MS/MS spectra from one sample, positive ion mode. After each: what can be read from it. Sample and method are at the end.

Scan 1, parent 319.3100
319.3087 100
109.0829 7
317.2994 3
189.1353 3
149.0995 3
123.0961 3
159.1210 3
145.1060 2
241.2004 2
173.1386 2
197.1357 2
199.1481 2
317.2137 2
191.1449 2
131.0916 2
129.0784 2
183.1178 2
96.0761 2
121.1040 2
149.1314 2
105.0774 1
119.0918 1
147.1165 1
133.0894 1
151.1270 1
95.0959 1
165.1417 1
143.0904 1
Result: Ion formula probably C21H39N2+. This scan alone may not settle the call. Observed at 6.0 min.

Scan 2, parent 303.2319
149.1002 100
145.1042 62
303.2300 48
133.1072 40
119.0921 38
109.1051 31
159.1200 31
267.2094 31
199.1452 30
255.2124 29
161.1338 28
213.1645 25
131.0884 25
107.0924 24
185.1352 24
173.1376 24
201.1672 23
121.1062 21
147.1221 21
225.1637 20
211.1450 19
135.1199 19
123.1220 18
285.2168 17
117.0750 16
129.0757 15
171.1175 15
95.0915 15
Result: The ion is C20H31O2+. Much of the strong signal is not assigned to this ion. Observed at 6.0 min.

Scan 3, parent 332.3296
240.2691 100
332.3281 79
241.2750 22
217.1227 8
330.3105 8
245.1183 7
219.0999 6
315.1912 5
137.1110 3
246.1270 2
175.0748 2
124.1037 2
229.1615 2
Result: Ranked ion formulas (unconfirmed): C23H42N+ 0.24. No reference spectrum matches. Observed at 6.1 min.

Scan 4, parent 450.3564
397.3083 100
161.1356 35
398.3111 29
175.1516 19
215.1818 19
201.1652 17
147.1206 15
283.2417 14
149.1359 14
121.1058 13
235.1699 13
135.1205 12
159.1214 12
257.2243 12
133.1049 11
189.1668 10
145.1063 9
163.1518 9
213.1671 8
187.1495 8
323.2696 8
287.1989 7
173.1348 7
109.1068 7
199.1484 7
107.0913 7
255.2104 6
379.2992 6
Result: Likely formula C27H44O4 ([M+NH4]+, ion C27H48NO4+). Much of the strong signal is not assigned to this ion. Observed at 6.3 min.

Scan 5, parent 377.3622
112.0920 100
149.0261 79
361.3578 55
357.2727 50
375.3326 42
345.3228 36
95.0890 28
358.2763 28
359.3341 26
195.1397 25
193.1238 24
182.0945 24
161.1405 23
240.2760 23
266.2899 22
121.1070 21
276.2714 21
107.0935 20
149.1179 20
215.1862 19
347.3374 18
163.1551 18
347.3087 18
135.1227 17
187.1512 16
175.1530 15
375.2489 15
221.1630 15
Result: Fragments with one fitting formula: 163.1551 C6H19N4O+, 161.1405 C6H17N4O+, 149.1179 C7H17O3+. No confident formula. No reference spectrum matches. Observed at 6.3 min.

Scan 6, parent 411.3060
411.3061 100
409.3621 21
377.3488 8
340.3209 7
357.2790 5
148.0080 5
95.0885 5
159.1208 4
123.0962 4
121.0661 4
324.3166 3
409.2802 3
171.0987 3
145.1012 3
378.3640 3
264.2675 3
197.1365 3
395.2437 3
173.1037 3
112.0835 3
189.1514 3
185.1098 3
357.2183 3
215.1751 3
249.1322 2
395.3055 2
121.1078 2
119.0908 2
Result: Fragments with one fitting formula: 145.1012 C11H13+, 121.0661 C8H9O+. No confident formula. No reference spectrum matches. Observed at 6.7 min.

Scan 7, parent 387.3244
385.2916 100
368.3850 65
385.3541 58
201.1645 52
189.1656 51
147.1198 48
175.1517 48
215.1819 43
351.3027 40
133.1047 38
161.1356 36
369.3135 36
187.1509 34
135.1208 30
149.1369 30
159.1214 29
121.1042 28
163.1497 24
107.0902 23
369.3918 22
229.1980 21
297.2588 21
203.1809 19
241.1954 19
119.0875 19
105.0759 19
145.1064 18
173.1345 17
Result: Mass differences fit H2O to 369.3135, 2 H2O to 351.3027. Ion formula probably C26H43O2+. Much of the strong signal is not assigned to this ion. Observed at 6.7 min.

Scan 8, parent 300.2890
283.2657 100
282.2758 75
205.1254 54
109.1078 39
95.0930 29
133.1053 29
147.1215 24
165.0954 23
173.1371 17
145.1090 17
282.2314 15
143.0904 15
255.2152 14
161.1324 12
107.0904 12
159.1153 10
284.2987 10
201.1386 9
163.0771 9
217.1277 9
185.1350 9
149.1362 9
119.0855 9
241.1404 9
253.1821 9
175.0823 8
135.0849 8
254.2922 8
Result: The ion is C18H38NO2+. Much of the strong signal is not assigned to this ion. Observed at 6.7 min.

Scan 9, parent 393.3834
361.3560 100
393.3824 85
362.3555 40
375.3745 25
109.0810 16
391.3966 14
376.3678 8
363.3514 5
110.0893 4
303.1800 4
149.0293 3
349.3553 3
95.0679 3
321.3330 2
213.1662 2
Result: Mass differences fit H2O to 375.3745. Ion formula probably C25H49N2O+. (p = 0.73). Observed at 6.9 min.

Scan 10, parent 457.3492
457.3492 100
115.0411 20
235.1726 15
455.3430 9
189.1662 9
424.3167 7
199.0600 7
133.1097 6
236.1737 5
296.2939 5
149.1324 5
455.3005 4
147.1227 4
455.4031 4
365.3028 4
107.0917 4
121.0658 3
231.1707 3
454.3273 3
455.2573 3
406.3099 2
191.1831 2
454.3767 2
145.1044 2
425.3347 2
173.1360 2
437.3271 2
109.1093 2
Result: Fragments with one fitting formula: 149.1324 C11H17+, 121.0658 C8H9O+. No confident formula. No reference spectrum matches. Observed at 6.9 min.

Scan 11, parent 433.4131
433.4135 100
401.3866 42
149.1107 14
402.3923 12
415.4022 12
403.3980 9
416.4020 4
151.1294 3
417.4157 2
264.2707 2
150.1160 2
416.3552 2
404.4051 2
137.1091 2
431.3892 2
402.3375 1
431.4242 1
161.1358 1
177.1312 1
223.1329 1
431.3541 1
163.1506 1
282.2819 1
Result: Mass differences fit H2O to 415.4022, CH4O to 401.3866. No confident formula. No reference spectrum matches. Observed at 7.2 min.

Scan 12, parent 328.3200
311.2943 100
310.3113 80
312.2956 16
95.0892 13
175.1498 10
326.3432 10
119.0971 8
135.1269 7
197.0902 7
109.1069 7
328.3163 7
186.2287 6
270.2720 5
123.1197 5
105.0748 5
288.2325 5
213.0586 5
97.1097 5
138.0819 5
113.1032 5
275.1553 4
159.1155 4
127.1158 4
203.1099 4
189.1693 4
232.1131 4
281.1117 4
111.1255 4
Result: Mass differences fit NH3 to 311.2943, H2O to 310.3113. [M+H]+ of C20H41NO2; a weak lead is NAE 18:0, CCCCCCCCCCCCCCCCCC(=O)NCCO or something close to it. (p = 0.56). Observed at 7.3 min.
Candidates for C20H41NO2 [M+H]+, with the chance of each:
NAE 18:0, CCCCCCCCCCCCCCCCCC(=O)NCCO (56%)
other (44%)

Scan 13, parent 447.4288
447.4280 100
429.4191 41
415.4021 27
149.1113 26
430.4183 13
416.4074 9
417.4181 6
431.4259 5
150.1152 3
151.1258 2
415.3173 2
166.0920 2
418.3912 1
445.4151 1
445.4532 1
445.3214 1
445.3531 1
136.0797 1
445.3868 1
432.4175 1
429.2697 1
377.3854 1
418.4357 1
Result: Mass differences fit H2O to 429.4191, CH2O to 417.4181, CH4O to 415.4021. No confident formula. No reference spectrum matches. Observed at 7.3 min.

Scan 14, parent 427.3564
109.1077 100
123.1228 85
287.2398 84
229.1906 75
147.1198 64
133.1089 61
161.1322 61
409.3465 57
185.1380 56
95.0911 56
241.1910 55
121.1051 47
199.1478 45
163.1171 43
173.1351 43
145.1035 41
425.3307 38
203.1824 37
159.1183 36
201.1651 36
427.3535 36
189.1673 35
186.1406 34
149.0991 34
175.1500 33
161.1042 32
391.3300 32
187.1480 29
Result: Mass differences fit H2O to 409.3465. Ion formula probably C29H47O2+. This scan alone may not settle the call. Much of the strong signal is not assigned to this ion. Observed at 7.8 min.

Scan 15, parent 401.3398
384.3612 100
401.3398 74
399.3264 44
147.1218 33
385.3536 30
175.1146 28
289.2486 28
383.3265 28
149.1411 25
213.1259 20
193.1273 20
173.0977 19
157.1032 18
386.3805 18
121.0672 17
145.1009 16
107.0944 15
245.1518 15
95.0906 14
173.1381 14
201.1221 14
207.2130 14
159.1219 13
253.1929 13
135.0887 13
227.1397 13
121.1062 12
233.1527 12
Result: The ion is C27H45O2+. Much of the strong signal is not assigned to this ion. Observed at 7.8 min.

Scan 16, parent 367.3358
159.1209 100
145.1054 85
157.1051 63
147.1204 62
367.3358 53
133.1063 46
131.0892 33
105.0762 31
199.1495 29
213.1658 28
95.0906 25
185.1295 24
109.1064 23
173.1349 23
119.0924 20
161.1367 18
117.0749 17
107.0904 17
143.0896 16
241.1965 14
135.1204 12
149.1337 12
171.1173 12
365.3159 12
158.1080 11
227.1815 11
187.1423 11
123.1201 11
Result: The ion is C27H43+. Much of the strong signal is not assigned to this ion. Observed at 7.8 min.

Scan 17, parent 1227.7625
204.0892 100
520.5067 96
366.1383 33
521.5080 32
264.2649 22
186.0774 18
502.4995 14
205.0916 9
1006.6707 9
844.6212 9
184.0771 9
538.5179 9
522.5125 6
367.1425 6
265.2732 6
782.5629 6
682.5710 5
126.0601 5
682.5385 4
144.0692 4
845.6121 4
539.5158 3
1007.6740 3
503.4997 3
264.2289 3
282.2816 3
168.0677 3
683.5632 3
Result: [M+H]+ of C60H110N2O23; a weak lead is CCCCCCCCCCCCCC=CC(O)C(COC1OC(CO)C(OC2OC(COC3OC(CO)C(O)C(O)C3NC(C)=O)C(O)C(OC3OC(CO)C(O)C(O)C3O)C2O)C(O)C1O)NC(=O)CCCCCCCCCCCCCCC or something close to it. Class: Sphingolipids. (p = 0.52). Observed at 7.9 min.

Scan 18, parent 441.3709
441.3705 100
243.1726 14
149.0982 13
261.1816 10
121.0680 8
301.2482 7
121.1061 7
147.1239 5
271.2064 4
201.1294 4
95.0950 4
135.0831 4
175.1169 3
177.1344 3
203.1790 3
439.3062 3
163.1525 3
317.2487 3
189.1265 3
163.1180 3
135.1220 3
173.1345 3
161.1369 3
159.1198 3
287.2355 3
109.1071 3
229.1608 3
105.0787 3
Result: Ion formula probably C30H49O2+. This scan alone may not settle the call. Observed at 7.9 min.

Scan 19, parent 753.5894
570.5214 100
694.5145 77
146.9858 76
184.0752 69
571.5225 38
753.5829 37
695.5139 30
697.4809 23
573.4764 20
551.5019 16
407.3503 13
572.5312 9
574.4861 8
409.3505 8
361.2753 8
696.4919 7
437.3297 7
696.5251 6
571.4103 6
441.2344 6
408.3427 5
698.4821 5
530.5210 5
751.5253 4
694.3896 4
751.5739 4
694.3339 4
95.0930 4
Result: Ion formula probably C41H83N2NaO6P+. (p = 0.67). Observed at 8.0 min.

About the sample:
Source given for the study: animalia
MS platform: maXis
Preparation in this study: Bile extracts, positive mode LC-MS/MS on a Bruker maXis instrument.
Material: bile
Method: positive mode LC-MS/MS, maXis
Dataset: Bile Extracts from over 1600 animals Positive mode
